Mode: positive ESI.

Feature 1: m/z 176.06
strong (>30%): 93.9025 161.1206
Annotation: Reads as inorganic or metal-containing ion. This scan alone may not settle the call. Retention time: 977 s.

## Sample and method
Source: Mus musculus
Instrument: ABI Sciex 5600 TripleTOF
Study design: Mouse serum tryptophan metabolites were measured to test whether their levels depend on AHR and CYP1A1 expression. Serum from wild type, Ahr heterozygous and Ahr knockout mice on chow was compared, and wild type mice with or without PCB126 exposure were also compared.
This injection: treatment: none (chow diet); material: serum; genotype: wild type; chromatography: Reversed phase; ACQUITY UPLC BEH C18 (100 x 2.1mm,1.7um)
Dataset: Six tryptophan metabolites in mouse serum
